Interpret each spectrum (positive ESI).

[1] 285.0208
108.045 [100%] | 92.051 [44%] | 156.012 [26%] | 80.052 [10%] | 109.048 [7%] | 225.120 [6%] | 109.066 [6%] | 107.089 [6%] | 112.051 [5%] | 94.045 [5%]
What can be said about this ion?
Tentatively Sulfachloropyridazine, Nc1ccc(S(=O)(=O)Nc2ccc(Cl)nn2)cc1 (C10H9ClN4O2S, [M+H]+). A better scan would help confirm this. Observed at 2.7 min.
Chance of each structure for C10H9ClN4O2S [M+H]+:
0.54 Sulfachloropyridazine, Nc1ccc(S(=O)(=O)Nc2ccc(Cl)nn2)cc1
0.19 Sulfaclozine, Nc1ccc(S(=O)(=O)Nc2cncc(Cl)n2)cc1
0.27 not listed

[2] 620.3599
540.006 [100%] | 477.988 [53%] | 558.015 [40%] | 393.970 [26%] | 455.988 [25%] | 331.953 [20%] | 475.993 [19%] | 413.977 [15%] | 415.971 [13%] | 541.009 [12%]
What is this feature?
Ion formula probably C30H54NO12+. A better scan would help confirm this. Much of the strong signal is not assigned to this ion. Observed at 5.4 min.

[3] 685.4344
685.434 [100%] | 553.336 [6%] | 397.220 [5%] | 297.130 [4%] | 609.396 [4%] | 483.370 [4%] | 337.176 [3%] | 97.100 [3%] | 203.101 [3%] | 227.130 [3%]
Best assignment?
Composition C42H63NaO4P+; not identified further. This ion alone may not settle the call. Observed at 8.3 min.

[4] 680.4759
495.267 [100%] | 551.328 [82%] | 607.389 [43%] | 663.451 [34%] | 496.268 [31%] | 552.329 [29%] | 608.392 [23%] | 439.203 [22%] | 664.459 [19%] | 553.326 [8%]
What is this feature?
Likely Tris(2,4-di-tert-butylphenyl)phosphate, CC(C)(C)c1ccc(OP(=O)(Oc2ccc(C(C)(C)C)cc2C(C)(C)C)Oc2ccc(C(C)(C)C)cc2C(C)(C)C)c(C(C)(C)C)c1 (C42H63O4P, [M+NH4]+). Class: Organic phosphoric acids and derivatives. Observed at 8.3 min.
Chance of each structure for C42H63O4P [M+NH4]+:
0.79 Tris(2,4-di-tert-butylphenyl)phosphate, CC(C)(C)c1ccc(OP(=O)(Oc2ccc(C(C)(C)C)cc2C(C)(C)C)Oc2ccc(C(C)(C)C)cc2C(C)(C)C)c(C(C)(C)C)c1
0.21 not listed

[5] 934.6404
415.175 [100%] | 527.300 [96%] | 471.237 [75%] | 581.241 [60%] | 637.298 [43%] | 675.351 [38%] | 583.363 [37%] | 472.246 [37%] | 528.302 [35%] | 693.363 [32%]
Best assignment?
Likely CC(C)(C)c1cc(CCC(=O)OCC(CO)(COC(=O)CCc2cc(C(C)(C)C)c(O)c(C(C)(C)C)c2)COC(=O)CCc2cc(C(C)(C)C)c(O)c(C(C)(C)C)c2)cc(C(C)(C)C)c1O (C56H84O10, [M+NH4]+). A better scan would help confirm this. Observed at 8.6 min.
Chance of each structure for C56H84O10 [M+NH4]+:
0.70 CC(C)(C)c1cc(CCC(=O)OCC(CO)(COC(=O)CCc2cc(C(C)(C)C)c(O)c(C(C)(C)C)c2)COC(=O)CCc2cc(C(C)(C)C)c(O)c(C(C)(C)C)c2)cc(C(C)(C)C)c1O
0.30 not listed

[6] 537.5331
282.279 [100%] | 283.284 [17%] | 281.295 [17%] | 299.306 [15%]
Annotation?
Tentatively N-[2-(hexadecanoylamino)ethyl]hexadecanamide, CCCCCCCCCCCCCCCC(=O)NCCNC(=O)CCCCCCCCCCCCCCC or a related isomer (C34H68N2O2, [M+H]+). Class: Fatty Acyls. Observed at 8.6 min.
Chance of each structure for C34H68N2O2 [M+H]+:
0.66 N-[2-(hexadecanoylamino)ethyl]hexadecanamide, CCCCCCCCCCCCCCCC(=O)NCCNC(=O)CCCCCCCCCCCCCCC
0.34 not listed

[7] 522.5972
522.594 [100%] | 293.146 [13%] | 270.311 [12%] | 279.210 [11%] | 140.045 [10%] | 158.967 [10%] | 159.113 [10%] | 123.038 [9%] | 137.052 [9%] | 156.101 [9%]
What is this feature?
Ion formula probably C36H76N+. Observed at 8.9 min.

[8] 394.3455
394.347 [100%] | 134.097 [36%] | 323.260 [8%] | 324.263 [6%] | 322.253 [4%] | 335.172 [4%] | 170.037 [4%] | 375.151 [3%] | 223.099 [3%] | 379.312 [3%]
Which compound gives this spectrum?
Likely DODPA, CC(C)(C)CC(C)(C)c1ccc(Nc2ccc(C(C)(C)CC(C)(C)C)cc2)cc1 (C28H43N, [M+H]+). Class: Benzene and substituted derivatives. Observed at 8.9 min.
Chance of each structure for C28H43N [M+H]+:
0.71 DODPA, CC(C)(C)CC(C)(C)c1ccc(Nc2ccc(C(C)(C)CC(C)(C)C)cc2)cc1
0.29 not listed

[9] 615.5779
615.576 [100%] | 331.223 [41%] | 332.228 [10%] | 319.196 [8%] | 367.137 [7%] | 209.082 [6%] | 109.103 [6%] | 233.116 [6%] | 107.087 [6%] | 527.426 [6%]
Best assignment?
Ion formula probably C38H76N2NaO2+. This ion alone may not settle the call. Observed at 9.0 min.

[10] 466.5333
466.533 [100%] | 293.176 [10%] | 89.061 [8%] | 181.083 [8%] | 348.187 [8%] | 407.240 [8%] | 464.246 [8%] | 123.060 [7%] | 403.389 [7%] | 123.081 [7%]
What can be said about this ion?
Ion formula probably C32H68N+. A better scan would help confirm this. Observed at 9.2 min.

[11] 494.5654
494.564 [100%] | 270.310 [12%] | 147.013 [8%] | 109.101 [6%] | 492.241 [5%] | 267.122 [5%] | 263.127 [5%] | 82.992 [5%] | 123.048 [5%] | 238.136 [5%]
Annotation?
Ion formula probably C34H72N+. Observed at 9.5 min.

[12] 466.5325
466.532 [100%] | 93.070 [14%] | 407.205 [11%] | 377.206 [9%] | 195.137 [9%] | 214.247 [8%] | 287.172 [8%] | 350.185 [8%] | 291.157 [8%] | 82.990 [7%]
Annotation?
Ion formula probably C32H68N+. A better scan would help confirm this. Observed at 9.6 min.

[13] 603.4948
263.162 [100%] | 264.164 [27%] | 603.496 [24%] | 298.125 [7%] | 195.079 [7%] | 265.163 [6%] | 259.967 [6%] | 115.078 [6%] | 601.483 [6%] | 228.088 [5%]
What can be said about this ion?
Unknown. Observed at 9.7 min.

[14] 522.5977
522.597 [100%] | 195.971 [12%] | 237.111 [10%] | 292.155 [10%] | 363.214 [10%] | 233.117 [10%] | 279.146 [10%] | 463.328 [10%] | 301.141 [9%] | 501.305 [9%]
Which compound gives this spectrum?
Ion formula probably C36H76N+. Observed at 9.7 min.

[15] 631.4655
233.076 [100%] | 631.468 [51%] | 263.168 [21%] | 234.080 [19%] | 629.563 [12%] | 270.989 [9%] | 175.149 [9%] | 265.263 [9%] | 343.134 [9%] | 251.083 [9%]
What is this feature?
No annotation. Observed at 9.8 min.

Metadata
Source: Homo sapiens
Mass spectrometer: maXis
Sample metadata: clinical group: transplant recipients, chronic illness; time: clinic visit; method: reverse phase C18, ESI positive, maXis Impact HD; treatment: immunosuppressant therapy after organ transplant; extract: methanol 100%; side: Right; material: axilla skin swab
Data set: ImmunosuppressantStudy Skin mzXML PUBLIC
